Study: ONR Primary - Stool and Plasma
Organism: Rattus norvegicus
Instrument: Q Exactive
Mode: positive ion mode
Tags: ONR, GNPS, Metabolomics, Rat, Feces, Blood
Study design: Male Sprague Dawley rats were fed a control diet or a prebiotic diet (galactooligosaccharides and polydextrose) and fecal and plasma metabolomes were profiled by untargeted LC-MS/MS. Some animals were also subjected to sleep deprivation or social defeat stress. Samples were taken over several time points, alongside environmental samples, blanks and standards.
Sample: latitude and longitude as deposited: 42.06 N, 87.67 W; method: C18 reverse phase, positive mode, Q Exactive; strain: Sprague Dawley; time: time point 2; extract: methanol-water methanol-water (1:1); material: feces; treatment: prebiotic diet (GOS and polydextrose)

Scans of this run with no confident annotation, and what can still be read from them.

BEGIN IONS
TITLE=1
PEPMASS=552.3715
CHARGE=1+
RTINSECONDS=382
69.0707 8 C5H9+
111.1172 8 C8H15+
122.9714 8
151.0755 100 C9H11O2+
177.0910 17 C11H13O2+
191.1065 46 C12H15O2+
205.1227 17 C13H17O2+
219.1414 6
332.3030 7
413.3431 21
END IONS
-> Ion formula probably C25H55NNaO10+. Another ion of the same compound would help confirm this. Confidence 0.65.

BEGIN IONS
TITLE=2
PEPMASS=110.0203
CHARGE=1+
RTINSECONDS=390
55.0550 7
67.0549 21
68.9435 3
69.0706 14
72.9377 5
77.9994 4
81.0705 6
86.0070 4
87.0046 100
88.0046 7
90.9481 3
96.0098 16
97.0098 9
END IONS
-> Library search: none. No formula scored well.

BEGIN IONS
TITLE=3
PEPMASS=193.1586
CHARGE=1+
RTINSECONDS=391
58.0659 19
81.0703 19 C6H9+
95.0860 39 C7H11+ (loss of C6H10O)
107.0858 13 C8H11+ (loss of C5H10O)
109.1015 24 C8H13+ (loss of C5H8O)
119.0858 23 C9H11+ (loss of C4H10O)
121.1012 13 C9H13+ (loss of C4H8O)
133.1010 18 C10H13+ (loss of C3H8O)
135.0441 62
135.1168 12 C10H15+ (loss of C3H6O)
147.1166 22 C11H15+ (loss of C2H6O)
149.1327 19 C11H17+ (loss of C2H4O)
175.1479 64 C13H19+ (loss of H2O)
193.1587 100 C13H21O+ (precursor)
END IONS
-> Likely formula C13H20O ([M+H]+, ion C13H21O+). Confidence 0.80.

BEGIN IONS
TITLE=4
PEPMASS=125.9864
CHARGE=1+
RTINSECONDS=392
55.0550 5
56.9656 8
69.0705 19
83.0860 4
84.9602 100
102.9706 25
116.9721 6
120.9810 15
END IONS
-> Reads as inorganic or metal-containing ion. A better scan would help confirm this. Confidence 0.78.

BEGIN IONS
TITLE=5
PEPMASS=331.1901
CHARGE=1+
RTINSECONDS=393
57.0707 7 C4H9+
69.0706 6 C5H9+
76.0399 32
81.0704 9 C6H9+
95.0863 9 C7H11+
119.0855 17 C9H11+
135.1170 10 C10H15+
203.1069 33 C13H15O2+
243.1389 11 C16H19O2+ (loss of C4H8O2)
294.9207 8
309.8634 7
331.1902 100 C20H27O4+ (precursor)
END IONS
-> Likely Carnosol, CC(C)c1cc2c(c(O)c1O)C13CCCC(C)(C)C1CC2OC3=O (C20H26O4, [M+H]+). Class: Prenol lipids. Confidence 0.74.
Ranked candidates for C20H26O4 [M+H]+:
Carnosol, CC(C)c1cc2c(c(O)c1O)C13CCCC(C)(C)C1CC2OC3=O: 0.74
15-Hydroxy-7-oxodehydroabietic acid, CC(C)(O)c1ccc2c(c1)C(=O)CC1C(C)(C(=O)O)CCCC21C: 0.05
none of these: 0.21

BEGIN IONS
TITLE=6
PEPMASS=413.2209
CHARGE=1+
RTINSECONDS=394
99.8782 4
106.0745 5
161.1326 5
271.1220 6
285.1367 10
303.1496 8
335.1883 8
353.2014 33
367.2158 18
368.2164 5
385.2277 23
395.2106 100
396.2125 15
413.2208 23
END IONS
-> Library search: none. No formula scored well. Precursor loses H2O to 395.2106, CO to 385.2277, CH2O2 to 367.2158, C2H4O2 to 353.2014.

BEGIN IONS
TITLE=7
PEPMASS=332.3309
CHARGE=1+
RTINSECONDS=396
58.0659 7 C3H8N+
70.0658 4
117.0698 3
118.0687 4
119.0857 100 C9H11+
120.0890 3
136.0790 4
212.2372 16 C14H30N+
332.3309 44 C23H42N+ (precursor)
END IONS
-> Likely dodecyl-[(4-ethylphenyl)methyl]-dimethylazanium, CCCCCCCCCCCC[N+](C)(C)Cc1ccc(CC)cc1 or a close isomer (C23H42N, [M]+). Class: Benzene and substituted derivatives. Confidence 0.71.
Ranked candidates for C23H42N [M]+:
dodecyl-[(4-ethylphenyl)methyl]-dimethylazanium, CCCCCCCCCCCC[N+](C)(C)Cc1ccc(CC)cc1: 0.71
none of these: 0.29

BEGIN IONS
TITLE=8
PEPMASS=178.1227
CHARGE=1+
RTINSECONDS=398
58.0658 24 C3H8N+
81.0704 8 C6H9+ (loss of C5H7NO)
91.0547 17 C7H7+ (loss of C4H9NO)
95.0858 8 C7H11+ (loss of C4H5NO)
107.0857 4 C8H11+ (loss of C3H5NO)
119.0496 49 C8H7O+ (loss of C3H9N)
121.1012 10 C9H13+ (loss of C2H3NO)
128.9509 4
131.9752 4
133.1015 4 C10H13+ (loss of CH3NO)
146.9620 6
155.9747 12
172.9528 9
178.1223 100 C11H16NO+ (precursor)
END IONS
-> Likely formula C11H16NO ([M]+, ion C11H16NO+). Confidence 0.86.
Ranked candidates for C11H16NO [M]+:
(2-formylphenyl)methyl-trimethylazanium, C[N+](C)(C)Cc1ccccc1C=O: 0.35
trimethyl(phenacyl)azanium, C[N+](C)(C)CC(=O)c1ccccc1: 0.14
(3-formylphenyl)methyl-trimethylazanium, C[N+](C)(C)Cc1cccc(C=O)c1: 0.12
(4-formylphenyl)methyl-trimethylazanium, C[N+](C)(C)Cc1ccc(C=O)cc1: 0.10
none of these: 0.29

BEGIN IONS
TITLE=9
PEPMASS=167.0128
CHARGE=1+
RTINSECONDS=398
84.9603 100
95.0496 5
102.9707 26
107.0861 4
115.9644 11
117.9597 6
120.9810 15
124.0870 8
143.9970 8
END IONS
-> Reads as inorganic or metal-containing ion. Confidence 0.80.

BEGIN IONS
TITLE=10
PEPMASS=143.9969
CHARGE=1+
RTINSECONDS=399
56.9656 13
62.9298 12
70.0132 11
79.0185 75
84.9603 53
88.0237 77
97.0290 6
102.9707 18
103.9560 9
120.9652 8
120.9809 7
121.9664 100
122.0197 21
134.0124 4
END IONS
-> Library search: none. No formula scored well. Small ions: 97.0290 C5H5O2+, 79.0185 C5H3O+.

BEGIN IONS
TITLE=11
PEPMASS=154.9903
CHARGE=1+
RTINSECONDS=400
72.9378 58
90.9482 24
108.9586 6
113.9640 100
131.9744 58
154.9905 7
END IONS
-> Reads as inorganic or metal-containing ion. Confidence 0.80.

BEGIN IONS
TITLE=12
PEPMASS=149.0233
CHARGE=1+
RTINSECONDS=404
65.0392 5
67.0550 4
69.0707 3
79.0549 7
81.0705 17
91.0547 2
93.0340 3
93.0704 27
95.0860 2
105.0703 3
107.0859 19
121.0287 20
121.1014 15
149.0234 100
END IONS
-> Composition C8H5O3+; not identified further.

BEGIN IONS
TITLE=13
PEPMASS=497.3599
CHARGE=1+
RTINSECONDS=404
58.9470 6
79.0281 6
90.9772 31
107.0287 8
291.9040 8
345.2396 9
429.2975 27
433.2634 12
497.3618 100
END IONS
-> Ion formula probably C30H50NaO4+. A better scan would help confirm this.

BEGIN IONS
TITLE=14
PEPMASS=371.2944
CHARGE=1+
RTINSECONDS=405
81.0705 23 C6H9+
95.0860 24 C7H11+
107.0859 16 C8H11+
109.1016 22 C8H13+
121.1014 19 C9H13+
133.1012 14 C10H13+
135.1169 28 C10H15+
147.1167 19 C11H15+
149.1324 17 C11H17+
161.1325 19 C12H17+
175.1485 14 C13H19+
215.1794 20 C16H23+
235.1693 14 C15H23O2+
371.2946 100 C25H39O2+ (precursor)
END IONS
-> Likely Methyl Deoxycholate, COC(=O)CCC(C)C1CCC2C3CCC4CC(O)CCC4(C)C3CC(O)C12C or a close isomer (C25H42O4, [M+H-2H2O]+). Class: Steroids and steroid derivatives. Confidence 0.84.
Ranked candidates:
Methyl Deoxycholate, COC(=O)CCC(C)C1CCC2C3CCC4CC(O)CCC4(C)C3CC(O)C12C as [M+H-2H2O]+: 0.24
COC(=O)CCC(C)C1CCC2C3C(O)CC4CC(O)CCC4(C)C3CCC12C as [M+H-2H2O]+: 0.06
COC(=O)CCC(C)C1CCC2C3CCC4C=CCCC4(C)C3CC(O)C12C as [M+H-H2O]+: 0.05
COC(=O)CCC(C)C1CCC2C3CCC4CC(O)CCC4(C)C3C(O)CC12C as [M+H-2H2O]+: 0.05
CC(CCC(=O)O)C1(C)CCC2C3C(O)CC4CC(O)CCC4(C)C3CCC21C as [M+H-2H2O]+: 0.03
none of these: 0.57

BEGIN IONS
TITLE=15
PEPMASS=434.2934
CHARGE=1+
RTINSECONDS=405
71.0863 9 C5H11+
89.0063 18 C3H5OS+
107.0166 14 C3H7O2S+
120.0116 48 C3H6NO2S+
122.0272 34 C3H8NO2S+
132.0482 13 C5H10NOS+
133.0318 9 C5H9O2S+
160.0426 19 C6H10NO2S+
178.0533 15 C6H12NO3S+
179.0373 100 C6H11O4S+
196.0639 72 C6H14NO4S+
313.2737 15 C19H37O3+
326.2688 27 C19H36NO3+
358.2412 44 C19H36NO3S+ (loss of C3H8O2)
END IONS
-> Tentatively CCCCCCCCCCCCCCCC(=O)NC(CSCC(O)CO)C(=O)O or a related isomer (C22H43NO5S, [M+H]+). Class: Carboxylic acids and derivatives. Confidence 0.51.
Ranked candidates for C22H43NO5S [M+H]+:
CCCCCCCCCCCCCCCC(=O)NC(CSCC(O)CO)C(=O)O: 0.51
CCCCCCCCCCCCCCCC(=O)NC(CSC(CO)CO)C(=O)O: 0.09
none of these: 0.40

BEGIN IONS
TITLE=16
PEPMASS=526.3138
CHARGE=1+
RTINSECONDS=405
60.0451 8 C2H6NO+
71.0862 13 C5H11+
83.0860 8 C6H11+
85.1017 8 C6H13+
88.0398 68 C3H6NO2+
95.0862 10 C7H11+
106.0503 43 C3H8NO3+
155.0107 36 C3H8O5P+
263.0641 7
339.8396 8
341.3050 100 C21H41O3+
342.3097 13
396.8573 7
421.2709 17 C21H42O6P+
END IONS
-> Tentatively the lipid LPS 18:0 (C24H48NO9P, [M+H]+). Confidence 0.67.

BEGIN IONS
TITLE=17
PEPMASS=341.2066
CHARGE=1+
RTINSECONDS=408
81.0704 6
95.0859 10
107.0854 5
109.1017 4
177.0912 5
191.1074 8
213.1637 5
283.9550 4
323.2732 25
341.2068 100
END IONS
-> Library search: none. No formula scored well. Small ions: 109.1017 C8H13+, 107.0854 C8H11+, 95.0859 C7H11+, 81.0704 C6H9+.

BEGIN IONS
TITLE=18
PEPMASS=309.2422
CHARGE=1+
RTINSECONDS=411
67.0549 13 C5H7+
69.0706 9 C5H9+
71.0862 19 C5H11+
79.0549 9 C6H7+
81.0705 11 C6H9+
93.0704 14 C7H9+
95.0496 10 C6H7O+
95.0861 10 C7H11+
99.0808 18 C6H11O+
121.1014 9 C9H13+
151.1119 22 C10H15O+
221.1541 10 C14H21O2+ (loss of C5H12O)
277.2163 100 C18H29O2+ (loss of CH4O)
309.2418 35 C19H33O3+ (precursor)
END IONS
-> Likely the lipid FA 18:3;O methyl ester (C19H32O3, [M+H]+). Confidence 0.71.

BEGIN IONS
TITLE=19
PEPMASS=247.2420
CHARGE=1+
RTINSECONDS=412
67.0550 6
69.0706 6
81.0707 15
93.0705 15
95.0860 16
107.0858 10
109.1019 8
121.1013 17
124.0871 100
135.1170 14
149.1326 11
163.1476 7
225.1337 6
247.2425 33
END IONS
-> Composition C18H31+; not identified further.

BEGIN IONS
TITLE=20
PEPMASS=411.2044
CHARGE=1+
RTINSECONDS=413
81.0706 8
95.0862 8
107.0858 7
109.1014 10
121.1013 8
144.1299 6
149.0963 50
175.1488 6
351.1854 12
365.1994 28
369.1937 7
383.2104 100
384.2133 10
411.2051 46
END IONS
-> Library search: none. Formula candidates: C21H32ClN2O4+ (score 0.21, explains 78%). Precursor loses CO to 383.2104, CH2O2 to 365.1994. Small ions: 149.0963 C10H13O+, 121.1013 C9H13+, 109.1014 C8H13+, 107.0858 C8H11+, 95.0862 C7H11+, 81.0706 C6H9+.

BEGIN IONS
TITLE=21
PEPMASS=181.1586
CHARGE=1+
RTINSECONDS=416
55.0551 26 C4H7+
69.0705 36 C5H9+
81.0706 35 C6H9+
83.0861 53 C6H11+ (loss of C6H10O)
95.0859 34 C7H11+ (loss of C5H10O)
97.0652 19 C6H9O+ (loss of C6H12)
97.1017 35 C7H13+ (loss of C5H8O)
107.0859 30 C8H11+ (loss of C4H10O)
116.9723 100
121.1015 25 C9H13+ (loss of C3H8O)
139.9878 46
140.0686 27
163.1481 70 C12H19+ (loss of H2O)
181.1588 69 C12H21O+ (precursor)
END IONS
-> Composition C12H21O+; not identified further. Confidence 1.00.

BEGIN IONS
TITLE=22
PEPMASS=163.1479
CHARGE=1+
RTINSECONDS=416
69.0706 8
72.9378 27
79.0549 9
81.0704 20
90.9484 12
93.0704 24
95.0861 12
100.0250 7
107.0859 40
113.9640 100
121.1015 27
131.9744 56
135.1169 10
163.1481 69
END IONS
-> Composition C12H19+; not identified further.

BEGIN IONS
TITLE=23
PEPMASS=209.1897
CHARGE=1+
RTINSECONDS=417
56.9656 20
69.0706 47 C5H9+
83.0860 16 C6H11+
95.0860 26 C7H11+
97.1015 16 C7H13+
107.0856 17 C8H11+
109.1016 16 C8H13+
117.9597 22
121.1014 19 C9H13+ (loss of C5H12O)
135.1170 31 C10H15+ (loss of C4H10O)
174.0983 100
183.1033 25
191.1794 42 C14H23+ (loss of H2O)
209.1898 48 C14H25O+ (precursor)
END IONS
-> Composition C14H25O+; not identified further. Confidence 1.00.

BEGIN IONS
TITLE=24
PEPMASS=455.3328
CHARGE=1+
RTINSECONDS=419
64.0187 2
75.0081 2 C2H3O3+
80.9484 2
107.0856 3 C8H11+
115.0368 32 C3H8NaO3+
121.1007 2 C9H13+
189.1649 2 C14H21+
201.1632 2 C15H21+
203.7626 2
263.1156 2
363.2850 3
418.8377 2
426.0074 2
455.3345 100 C24H48NaO6+ (precursor)
END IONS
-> Likely formula C24H48O6 ([M+Na]+, ion C24H48NaO6+). A better scan would help confirm this. Confidence 0.92.
Ranked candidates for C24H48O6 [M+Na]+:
2-hydroxypropyl 3-(2,3-dihydroxypropoxy)octadecanoate, CCCCCCCCCCCCCCCC(CC(=O)OCC(C)O)OCC(O)CO: 0.04
CC(C)CCCCCCCCCCCCCCC(=O)OCC(O)COCC(O)CO: 0.04
none of these: 0.92

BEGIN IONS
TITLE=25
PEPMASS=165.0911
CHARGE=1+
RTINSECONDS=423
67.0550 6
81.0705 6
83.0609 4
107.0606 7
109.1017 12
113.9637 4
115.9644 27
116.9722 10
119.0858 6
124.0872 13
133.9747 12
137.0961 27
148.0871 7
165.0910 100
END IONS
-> Ion formula probably C10H13O2+.

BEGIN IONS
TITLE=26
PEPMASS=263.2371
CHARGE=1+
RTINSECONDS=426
67.0550 31 C5H7+
81.0705 52 C6H9+
93.0704 18 C7H9+
95.0860 54 C7H11+
107.0858 23 C8H11+
109.1014 34 C8H13+
119.0857 19 C9H11+
121.1015 21 C9H13+
123.1172 24 C9H15+
133.1012 29 C10H13+
147.1171 17 C11H15+
161.1326 21 C12H17+
245.2263 58 C18H29+ (loss of H2O)
263.2368 100 C18H31O+ (precursor)
END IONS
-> Composition C18H31O+; not identified further. Class: Fatty Acyls. Confidence 1.00.

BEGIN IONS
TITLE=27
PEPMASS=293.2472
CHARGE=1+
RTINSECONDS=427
67.0549 60 C5H7+
69.0707 11 C5H9+
81.0705 100 C6H9+
93.0702 8 C7H9+
95.0860 98 C7H11+
107.0859 8 C8H11+
109.1015 69 C8H13+
121.1013 11 C9H13+
123.1171 39 C9H15+
137.1327 13 C10H17+
151.1119 8 C10H15O+
173.1326 9
261.2212 10 C18H29O+ (loss of CH4O)
293.2474 35 C19H33O2+ (precursor)
END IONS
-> Tentatively the lipid FA 18:3 methyl ester (C19H32O2, [M+H]+). Confidence 0.59.

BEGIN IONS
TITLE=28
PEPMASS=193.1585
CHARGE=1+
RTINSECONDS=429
58.0660 28
81.0705 33 C6H9+
93.0704 17 C7H9+
95.0859 51 C7H11+ (loss of C6H10O)
105.0701 18 C8H9+ (loss of C5H12O)
109.1015 24 C8H13+ (loss of C5H8O)
119.0860 30 C9H11+ (loss of C4H10O)
133.1011 34 C10H13+ (loss of C3H8O)
135.0440 70
147.1168 16 C11H15+ (loss of C2H6O)
149.1322 23 C11H17+ (loss of C2H4O)
159.1033 15
175.1480 80 C13H19+ (loss of H2O)
193.1587 100 C13H21O+ (precursor)
END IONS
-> Likely formula C13H20O ([M+H]+, ion C13H21O+). Confidence 0.80.

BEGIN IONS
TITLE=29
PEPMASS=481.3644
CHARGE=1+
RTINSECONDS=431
135.1489 6
191.1046 39 C10H16NaO2+
313.2490 8
329.2456 27 C20H34NaO2+
397.3098 9
481.3659 100 C30H50NaO3+ (precursor)
END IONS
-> Likely formula C30H50O3 ([M+Na]+, ion C30H50NaO3+). Confidence 0.71.
